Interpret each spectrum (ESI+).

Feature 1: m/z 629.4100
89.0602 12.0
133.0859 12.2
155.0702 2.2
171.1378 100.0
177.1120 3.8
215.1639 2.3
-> Small ions: 89.0602 C4H9O2+. No confident formula. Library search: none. It comes off at 342 s.

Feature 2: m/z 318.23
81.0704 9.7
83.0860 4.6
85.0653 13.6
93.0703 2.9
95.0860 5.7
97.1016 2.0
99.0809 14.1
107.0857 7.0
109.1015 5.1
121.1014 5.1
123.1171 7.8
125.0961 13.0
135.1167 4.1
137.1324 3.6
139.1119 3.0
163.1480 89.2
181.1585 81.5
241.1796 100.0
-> Small ions: 125.0961 C8H13O+, 123.1171 C9H15+, 109.1015 C8H13+, 107.0857 C8H11+, 99.0809 C6H11O+, 95.0860 C7H11+, 85.0653 C5H9O+, 81.0704 C6H9+. No confident formula. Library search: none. It comes off at 346 s.

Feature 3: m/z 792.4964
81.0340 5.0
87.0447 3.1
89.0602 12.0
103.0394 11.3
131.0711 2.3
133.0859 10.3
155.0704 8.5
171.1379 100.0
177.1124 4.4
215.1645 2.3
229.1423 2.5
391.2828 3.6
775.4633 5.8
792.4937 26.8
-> Small ions: 155.0704 C8H11O3+, 103.0394 C4H7O3+, 89.0602 C4H9O2+, 81.0340 C5H5O+. No confident formula. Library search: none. It comes off at 344 s.

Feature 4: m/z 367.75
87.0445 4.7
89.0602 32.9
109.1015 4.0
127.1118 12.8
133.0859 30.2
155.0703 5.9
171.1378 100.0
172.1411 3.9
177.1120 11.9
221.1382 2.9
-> Small ions: 155.0703 C8H11O3+, 127.1118 C8H15O+, 89.0602 C4H9O2+. No confident formula. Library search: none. It comes off at 339 s.

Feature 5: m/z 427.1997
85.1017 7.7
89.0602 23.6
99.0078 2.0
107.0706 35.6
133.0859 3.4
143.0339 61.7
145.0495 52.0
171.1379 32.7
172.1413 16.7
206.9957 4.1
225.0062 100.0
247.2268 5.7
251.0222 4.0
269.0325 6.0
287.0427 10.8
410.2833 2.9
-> Small ions: 107.0706 C4H11O3+, 89.0602 C4H9O2+, 85.1017 C6H13+. No confident formula. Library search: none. It comes off at 342 s.

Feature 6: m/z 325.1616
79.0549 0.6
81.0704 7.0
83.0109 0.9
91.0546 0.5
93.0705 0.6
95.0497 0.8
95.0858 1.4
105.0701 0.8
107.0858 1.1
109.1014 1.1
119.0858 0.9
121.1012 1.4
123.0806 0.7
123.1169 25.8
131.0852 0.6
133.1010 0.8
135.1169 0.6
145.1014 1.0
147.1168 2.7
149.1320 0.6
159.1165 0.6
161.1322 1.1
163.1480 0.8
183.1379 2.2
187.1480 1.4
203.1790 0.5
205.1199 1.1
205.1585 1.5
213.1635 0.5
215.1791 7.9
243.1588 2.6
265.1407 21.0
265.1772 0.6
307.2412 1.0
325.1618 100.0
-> Small ions: 147.1168 C11H15+, 123.1169 C9H15+, 121.1012 C9H13+, 95.0858 C7H11+, 81.0704 C6H9+. No confident formula. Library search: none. It comes off at 345 s.

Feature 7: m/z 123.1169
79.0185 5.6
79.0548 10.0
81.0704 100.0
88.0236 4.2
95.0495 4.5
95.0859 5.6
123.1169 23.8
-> Small ions: 95.0859 C7H11+, 81.0704 C6H9+, 79.0548 C6H7+. No confident formula. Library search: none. It comes off at 345 s.

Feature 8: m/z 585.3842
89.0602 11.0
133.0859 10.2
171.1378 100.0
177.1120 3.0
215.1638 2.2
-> Small ions: 89.0602 C4H9O2+. No confident formula. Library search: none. It comes off at 341 s.

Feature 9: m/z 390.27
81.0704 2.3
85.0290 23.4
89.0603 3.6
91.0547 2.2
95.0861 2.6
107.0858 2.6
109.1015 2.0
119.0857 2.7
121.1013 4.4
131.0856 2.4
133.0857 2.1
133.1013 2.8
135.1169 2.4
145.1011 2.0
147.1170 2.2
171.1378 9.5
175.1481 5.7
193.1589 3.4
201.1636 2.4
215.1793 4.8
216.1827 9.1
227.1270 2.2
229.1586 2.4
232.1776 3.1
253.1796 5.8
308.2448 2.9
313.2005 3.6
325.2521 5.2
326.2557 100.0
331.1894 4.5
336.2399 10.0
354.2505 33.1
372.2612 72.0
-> Best ion formula, uncertain: C24H37O4+. What was isolated is the M+1 isotope of that ion. It comes off at 344 s.

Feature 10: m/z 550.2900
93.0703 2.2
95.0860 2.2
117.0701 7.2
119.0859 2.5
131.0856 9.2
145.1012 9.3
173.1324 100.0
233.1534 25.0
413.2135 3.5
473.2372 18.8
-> Small ions: 173.1324 C13H17+, 145.1012 C11H13+, 131.0856 C10H11+, 117.0701 C9H9+. No confident formula. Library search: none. It comes off at 346 s.

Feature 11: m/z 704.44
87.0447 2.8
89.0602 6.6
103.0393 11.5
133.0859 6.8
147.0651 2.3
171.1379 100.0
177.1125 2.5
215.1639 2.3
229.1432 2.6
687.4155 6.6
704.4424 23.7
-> Small ions: 103.0393 C4H7O3+, 89.0602 C4H9O2+. No confident formula. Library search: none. It comes off at 343 s.

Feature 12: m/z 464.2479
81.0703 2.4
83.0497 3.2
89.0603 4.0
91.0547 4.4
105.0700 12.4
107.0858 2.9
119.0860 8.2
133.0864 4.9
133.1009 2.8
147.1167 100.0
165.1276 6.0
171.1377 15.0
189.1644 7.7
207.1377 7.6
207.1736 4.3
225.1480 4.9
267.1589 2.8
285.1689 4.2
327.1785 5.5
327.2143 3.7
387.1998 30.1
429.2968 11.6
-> Small ions: 165.1276 C11H17O+, 147.1167 C11H15+, 119.0860 C9H11+, 105.0700 C8H9+. No confident formula. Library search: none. It comes off at 346 s.

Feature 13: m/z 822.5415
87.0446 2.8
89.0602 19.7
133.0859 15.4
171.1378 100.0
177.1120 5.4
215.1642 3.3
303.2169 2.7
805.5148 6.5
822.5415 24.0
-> Small ions: 89.0602 C4H9O2+. No confident formula. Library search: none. It comes off at 342 s.

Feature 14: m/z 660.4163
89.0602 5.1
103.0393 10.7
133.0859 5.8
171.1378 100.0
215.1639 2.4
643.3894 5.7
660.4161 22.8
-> Small ions: 103.0393 C4H7O3+, 89.0602 C4H9O2+. No confident formula. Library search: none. It comes off at 341 s.

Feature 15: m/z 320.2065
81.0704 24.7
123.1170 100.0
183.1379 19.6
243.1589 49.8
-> Small ions: 123.1170 C9H15+, 81.0704 C6H9+. No confident formula. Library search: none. It comes off at 343 s.

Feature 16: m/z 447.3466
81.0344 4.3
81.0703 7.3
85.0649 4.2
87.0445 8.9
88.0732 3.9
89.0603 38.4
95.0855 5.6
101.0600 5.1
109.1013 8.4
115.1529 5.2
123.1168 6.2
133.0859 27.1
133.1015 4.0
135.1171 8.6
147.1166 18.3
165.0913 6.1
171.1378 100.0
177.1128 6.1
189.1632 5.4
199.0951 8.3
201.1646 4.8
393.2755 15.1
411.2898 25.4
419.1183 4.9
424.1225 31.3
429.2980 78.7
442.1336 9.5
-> Small ions: 147.1166 C11H15+, 135.1171 C10H15+, 123.1168 C9H15+, 109.1013 C8H13+, 101.0600 C5H9O2+, 95.0855 C7H11+, 89.0603 C4H9O2+, 87.0445 C4H7O2+, 81.0703 C6H9+. No confident formula. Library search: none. It comes off at 346 s.

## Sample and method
Sample origin: Homo sapiens
MS platform: Q Exactive
Run details: material: feces; method: Q Exactive
Project: AMG SeedGrant
Keywords: fecal, American gut, uk gut
MassIVE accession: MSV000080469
